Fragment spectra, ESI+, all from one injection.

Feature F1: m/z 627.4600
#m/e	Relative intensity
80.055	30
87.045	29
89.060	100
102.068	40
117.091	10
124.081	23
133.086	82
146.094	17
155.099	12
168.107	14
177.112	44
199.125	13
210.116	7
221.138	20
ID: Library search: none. No formula scored well. Small ions: 117.091 C6H13O2+, 89.060 C4H9O2+, 87.045 C4H7O2+. Commonly read as 89.060 (polyethylene glycol unit), though other structures fit. RT = 5.1 min

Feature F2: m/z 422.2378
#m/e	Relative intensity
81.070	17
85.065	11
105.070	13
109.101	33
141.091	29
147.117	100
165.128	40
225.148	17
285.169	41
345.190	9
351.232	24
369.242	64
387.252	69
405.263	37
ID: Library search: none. No formula scored well. Small ions: 165.128 C11H17O+, 147.117 C11H15+, 109.101 C8H13+, 105.070 C8H9+, 85.065 C5H9O+, 81.070 C6H9+. RT = 5.0 min

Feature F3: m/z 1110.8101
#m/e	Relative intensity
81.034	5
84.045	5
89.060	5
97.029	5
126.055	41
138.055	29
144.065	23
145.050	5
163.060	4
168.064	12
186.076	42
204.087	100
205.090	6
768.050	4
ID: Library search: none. No formula scored well. Small ions: 144.065 C6H10NO3+, 126.055 C6H8NO2+, 97.029 C5H5O2+, 81.034 C5H5O+. RT = 5.0 min

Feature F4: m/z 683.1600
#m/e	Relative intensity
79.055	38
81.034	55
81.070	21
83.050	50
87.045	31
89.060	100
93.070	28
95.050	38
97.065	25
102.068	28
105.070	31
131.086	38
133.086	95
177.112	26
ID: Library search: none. No formula scored well. Small ions: 131.086 C10H11+, 105.070 C8H9+, 97.065 C6H9O+, 95.050 C6H7O+, 93.070 C7H9+, 89.060 C4H9O2+, 87.045 C4H7O2+, 83.050 C5H7O+, 81.070 C6H9+, 81.034 C5H5O+, 79.055 C6H7+. Commonly read as 89.060 (polyethylene glycol unit), though other structures fit. RT = 4.7 min

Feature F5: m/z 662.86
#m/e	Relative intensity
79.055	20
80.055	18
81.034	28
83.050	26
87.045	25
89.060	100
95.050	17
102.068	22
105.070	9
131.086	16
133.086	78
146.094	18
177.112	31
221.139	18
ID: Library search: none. No formula scored well. Small ions: 131.086 C10H11+, 105.070 C8H9+, 95.050 C6H7O+, 89.060 C4H9O2+, 87.045 C4H7O2+, 83.050 C5H7O+, 81.034 C5H5O+, 79.055 C6H7+. Commonly read as 89.060 (polyethylene glycol unit), though other structures fit. RT = 4.8 min

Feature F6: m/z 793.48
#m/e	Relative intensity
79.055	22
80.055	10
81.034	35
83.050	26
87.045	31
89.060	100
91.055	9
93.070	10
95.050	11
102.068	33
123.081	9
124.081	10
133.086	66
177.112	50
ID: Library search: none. No formula scored well. Small ions: 123.081 C8H11O+, 95.050 C6H7O+, 93.070 C7H9+, 91.055 C7H7+, 89.060 C4H9O2+, 87.045 C4H7O2+, 83.050 C5H7O+, 81.034 C5H5O+, 79.055 C6H7+. Commonly read as 89.060 (polyethylene glycol unit), though other structures fit. RT = 5.0 min

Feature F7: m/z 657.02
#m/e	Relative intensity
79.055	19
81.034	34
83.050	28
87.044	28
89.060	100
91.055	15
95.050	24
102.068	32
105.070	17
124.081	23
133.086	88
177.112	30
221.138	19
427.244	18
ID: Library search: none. No formula scored well. Small ions: 105.070 C8H9+, 95.050 C6H7O+, 91.055 C7H7+, 89.060 C4H9O2+, 87.044 C4H7O2+, 83.050 C5H7O+, 81.034 C5H5O+, 79.055 C6H7+. Commonly read as 89.060 (polyethylene glycol unit), though other structures fit. RT = 4.8 min

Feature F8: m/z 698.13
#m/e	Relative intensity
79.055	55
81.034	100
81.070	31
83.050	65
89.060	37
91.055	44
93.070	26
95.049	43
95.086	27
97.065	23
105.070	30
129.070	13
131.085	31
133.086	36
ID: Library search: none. No formula scored well. Small ions: 131.085 C10H11+, 129.070 C10H9+, 105.070 C8H9+, 97.065 C6H9O+, 95.086 C7H11+, 95.049 C6H7O+, 93.070 C7H9+, 91.055 C7H7+, 89.060 C4H9O2+, 83.050 C5H7O+, 81.070 C6H9+, 81.034 C5H5O+, 79.055 C6H7+. Commonly read as 91.055 (benzyl or tropylium), 89.060 (polyethylene glycol unit), though other structures fit. RT = 4.7 min

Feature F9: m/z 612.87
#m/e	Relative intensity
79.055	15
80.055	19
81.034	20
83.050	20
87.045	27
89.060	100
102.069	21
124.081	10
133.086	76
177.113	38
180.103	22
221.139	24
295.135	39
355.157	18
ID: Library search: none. No formula scored well. Small ions: 89.060 C4H9O2+, 87.045 C4H7O2+, 83.050 C5H7O+, 81.034 C5H5O+, 79.055 C6H7+. Commonly read as 89.060 (polyethylene glycol unit), though other structures fit. RT = 4.7 min

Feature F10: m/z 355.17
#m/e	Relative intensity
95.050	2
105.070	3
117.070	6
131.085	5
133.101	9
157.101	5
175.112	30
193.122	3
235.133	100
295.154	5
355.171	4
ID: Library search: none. No formula scored well. Small ions: 117.070 C9H9+. RT = 4.9 min

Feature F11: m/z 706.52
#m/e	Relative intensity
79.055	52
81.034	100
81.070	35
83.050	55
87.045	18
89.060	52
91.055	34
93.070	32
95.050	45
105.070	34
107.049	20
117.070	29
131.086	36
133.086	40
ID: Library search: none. No formula scored well. Small ions: 131.086 C10H11+, 117.070 C9H9+, 107.049 C7H7O+, 105.070 C8H9+, 95.050 C6H7O+, 93.070 C7H9+, 91.055 C7H7+, 89.060 C4H9O2+, 87.045 C4H7O2+, 83.050 C5H7O+, 81.070 C6H9+, 81.034 C5H5O+, 79.055 C6H7+. Commonly read as 91.055 (benzyl or tropylium), 89.060 (polyethylene glycol unit), though other structures fit. RT = 4.6 min

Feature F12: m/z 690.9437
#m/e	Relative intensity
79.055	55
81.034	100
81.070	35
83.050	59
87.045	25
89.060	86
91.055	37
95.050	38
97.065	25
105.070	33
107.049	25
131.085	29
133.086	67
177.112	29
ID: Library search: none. No formula scored well. Small ions: 131.085 C10H11+, 107.049 C7H7O+, 105.070 C8H9+, 97.065 C6H9O+, 95.050 C6H7O+, 91.055 C7H7+, 89.060 C4H9O2+, 87.045 C4H7O2+, 83.050 C5H7O+, 81.070 C6H9+, 81.034 C5H5O+, 79.055 C6H7+. Commonly read as 91.055 (benzyl or tropylium), 89.060 (polyethylene glycol unit), though other structures fit. RT = 4.7 min

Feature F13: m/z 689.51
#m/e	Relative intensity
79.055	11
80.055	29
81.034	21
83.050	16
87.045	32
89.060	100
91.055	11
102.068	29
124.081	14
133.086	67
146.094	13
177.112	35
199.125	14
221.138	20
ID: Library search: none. No formula scored well. Small ions: 91.055 C7H7+, 89.060 C4H9O2+, 87.045 C4H7O2+, 83.050 C5H7O+, 81.034 C5H5O+, 79.055 C6H7+. Commonly read as 89.060 (polyethylene glycol unit), though other structures fit. RT = 5.0 min

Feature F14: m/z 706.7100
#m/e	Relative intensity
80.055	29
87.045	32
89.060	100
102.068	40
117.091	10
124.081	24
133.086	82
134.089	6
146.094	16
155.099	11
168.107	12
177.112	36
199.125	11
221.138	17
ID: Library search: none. No formula scored well. Small ions: 89.060 C4H9O2+, 87.045 C4H7O2+. Commonly read as 89.060 (polyethylene glycol unit), though other structures fit. RT = 5.1 min

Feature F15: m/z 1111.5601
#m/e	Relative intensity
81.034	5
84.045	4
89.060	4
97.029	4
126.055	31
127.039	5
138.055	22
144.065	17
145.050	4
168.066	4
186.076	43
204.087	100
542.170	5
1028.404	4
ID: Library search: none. No formula scored well. Small ions: 144.065 C6H10NO3+, 138.055 C7H8NO2+, 126.055 C6H8NO2+. RT = 5.0 min

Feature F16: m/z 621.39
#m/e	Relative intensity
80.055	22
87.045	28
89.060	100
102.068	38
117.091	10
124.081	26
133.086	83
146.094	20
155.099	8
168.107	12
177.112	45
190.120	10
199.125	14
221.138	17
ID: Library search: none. No formula scored well. Small ions: 117.091 C6H13O2+, 89.060 C4H9O2+, 87.045 C4H7O2+. Commonly read as 89.060 (polyethylene glycol unit), though other structures fit. RT = 5.0 min

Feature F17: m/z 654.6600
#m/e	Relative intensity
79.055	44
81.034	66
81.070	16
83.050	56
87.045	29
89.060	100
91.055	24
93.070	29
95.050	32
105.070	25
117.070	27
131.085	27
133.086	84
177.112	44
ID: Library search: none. No formula scored well. Small ions: 131.085 C10H11+, 117.070 C9H9+, 105.070 C8H9+, 95.050 C6H7O+, 93.070 C7H9+, 91.055 C7H7+, 89.060 C4H9O2+, 87.045 C4H7O2+, 83.050 C5H7O+, 81.070 C6H9+, 81.034 C5H5O+, 79.055 C6H7+. Commonly read as 91.055 (benzyl or tropylium), 89.060 (polyethylene glycol unit), though other structures fit. RT = 4.7 min

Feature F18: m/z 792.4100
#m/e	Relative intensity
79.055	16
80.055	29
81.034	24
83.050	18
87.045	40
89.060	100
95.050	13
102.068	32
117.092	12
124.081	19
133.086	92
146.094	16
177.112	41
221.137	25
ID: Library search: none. No formula scored well. Small ions: 117.092 C6H13O2+, 95.050 C6H7O+, 89.060 C4H9O2+, 87.045 C4H7O2+, 83.050 C5H7O+, 81.034 C5H5O+. Commonly read as 89.060 (polyethylene glycol unit), though other structures fit. RT = 5.0 min

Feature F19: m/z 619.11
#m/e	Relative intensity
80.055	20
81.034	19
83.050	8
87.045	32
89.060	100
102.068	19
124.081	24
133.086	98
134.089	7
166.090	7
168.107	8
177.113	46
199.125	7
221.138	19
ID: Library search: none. No formula scored well. Small ions: 89.060 C4H9O2+, 87.045 C4H7O2+, 83.050 C5H7O+, 81.034 C5H5O+. Commonly read as 89.060 (polyethylene glycol unit), though other structures fit. RT = 4.9 min

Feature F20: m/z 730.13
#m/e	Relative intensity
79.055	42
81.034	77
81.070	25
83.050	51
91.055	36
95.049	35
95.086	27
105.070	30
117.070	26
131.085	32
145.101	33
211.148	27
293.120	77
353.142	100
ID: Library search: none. No formula scored well. Small ions: 145.101 C11H13+, 131.085 C10H11+, 117.070 C9H9+, 105.070 C8H9+, 95.086 C7H11+, 95.049 C6H7O+, 91.055 C7H7+, 83.050 C5H7O+, 81.070 C6H9+, 81.034 C5H5O+, 79.055 C6H7+. Commonly read as 91.055 (benzyl or tropylium), though other structures fit. RT = 4.7 min

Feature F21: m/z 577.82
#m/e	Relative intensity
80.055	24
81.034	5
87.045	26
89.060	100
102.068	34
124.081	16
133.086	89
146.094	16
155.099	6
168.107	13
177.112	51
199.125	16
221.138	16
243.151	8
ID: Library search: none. No formula scored well. Small ions: 89.060 C4H9O2+, 87.045 C4H7O2+, 81.034 C5H5O+. Commonly read as 89.060 (polyethylene glycol unit), though other structures fit. RT = 4.9 min

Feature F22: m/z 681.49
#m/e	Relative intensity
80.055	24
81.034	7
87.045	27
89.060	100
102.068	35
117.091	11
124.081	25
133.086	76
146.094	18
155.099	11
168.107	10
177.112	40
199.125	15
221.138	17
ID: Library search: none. No formula scored well. Small ions: 117.091 C6H13O2+, 89.060 C4H9O2+, 87.045 C4H7O2+, 81.034 C5H5O+. Commonly read as 89.060 (polyethylene glycol unit), though other structures fit. RT = 5.1 min

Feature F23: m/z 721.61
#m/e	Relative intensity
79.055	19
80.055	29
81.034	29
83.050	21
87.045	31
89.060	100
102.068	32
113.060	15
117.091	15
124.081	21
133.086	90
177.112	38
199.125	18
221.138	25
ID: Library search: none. No formula scored well. Small ions: 117.091 C6H13O2+, 113.060 C6H9O2+, 89.060 C4H9O2+, 87.045 C4H7O2+, 83.050 C5H7O+, 81.034 C5H5O+, 79.055 C6H7+. Commonly read as 89.060 (polyethylene glycol unit), though other structures fit. RT = 5.0 min

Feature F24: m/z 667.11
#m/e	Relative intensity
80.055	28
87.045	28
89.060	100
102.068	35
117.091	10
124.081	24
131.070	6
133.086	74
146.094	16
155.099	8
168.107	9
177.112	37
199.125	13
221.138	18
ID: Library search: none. No formula scored well. Small ions: 131.070 C6H11O3+, 117.091 C6H13O2+, 89.060 C4H9O2+, 87.045 C4H7O2+. Commonly read as 89.060 (polyethylene glycol unit), though other structures fit. RT = 5.1 min

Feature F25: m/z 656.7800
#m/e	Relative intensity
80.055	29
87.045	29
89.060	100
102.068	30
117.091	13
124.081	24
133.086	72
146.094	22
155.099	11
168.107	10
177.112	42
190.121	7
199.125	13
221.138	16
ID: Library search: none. No formula scored well. Small ions: 117.091 C6H13O2+, 89.060 C4H9O2+, 87.045 C4H7O2+. Commonly read as 89.060 (polyethylene glycol unit), though other structures fit. RT = 5.0 min

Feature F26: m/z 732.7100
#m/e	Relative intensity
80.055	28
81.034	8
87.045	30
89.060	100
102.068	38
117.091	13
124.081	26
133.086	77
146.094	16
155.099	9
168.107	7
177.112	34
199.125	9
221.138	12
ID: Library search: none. No formula scored well. Small ions: 117.091 C6H13O2+, 89.060 C4H9O2+, 87.045 C4H7O2+, 81.034 C5H5O+. Commonly read as 89.060 (polyethylene glycol unit), though other structures fit. RT = 5.1 min

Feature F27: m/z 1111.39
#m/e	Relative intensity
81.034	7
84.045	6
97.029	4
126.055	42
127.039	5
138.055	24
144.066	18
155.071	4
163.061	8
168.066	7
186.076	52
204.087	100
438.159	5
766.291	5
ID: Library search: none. No formula scored well. Small ions: 168.066 C8H10NO3+, 144.066 C6H10NO3+, 126.055 C6H8NO2+, 81.034 C5H5O+. RT = 5.0 min

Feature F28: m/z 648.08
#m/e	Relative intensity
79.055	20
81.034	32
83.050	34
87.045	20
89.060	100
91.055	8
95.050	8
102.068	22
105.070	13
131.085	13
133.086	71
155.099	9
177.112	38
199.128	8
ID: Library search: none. No formula scored well. Small ions: 131.085 C10H11+, 105.070 C8H9+, 95.050 C6H7O+, 91.055 C7H7+, 89.060 C4H9O2+, 87.045 C4H7O2+, 83.050 C5H7O+, 81.034 C5H5O+, 79.055 C6H7+. Commonly read as 89.060 (polyethylene glycol unit), though other structures fit. RT = 4.7 min

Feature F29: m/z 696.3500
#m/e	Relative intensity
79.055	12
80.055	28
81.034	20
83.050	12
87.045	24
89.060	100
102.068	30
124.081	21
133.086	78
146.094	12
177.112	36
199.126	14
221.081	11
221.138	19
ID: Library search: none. No formula scored well. Small ions: 89.060 C4H9O2+, 87.045 C4H7O2+, 81.034 C5H5O+, 79.055 C6H7+. Commonly read as 89.060 (polyethylene glycol unit), though other structures fit. RT = 5.0 min

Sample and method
Sample origin: Homo sapiens
Instrument: Q Exactive
Study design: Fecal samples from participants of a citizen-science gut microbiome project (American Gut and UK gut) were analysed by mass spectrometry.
Sample: material: feces; method: Q Exactive
Data set: AMG SeedGrant
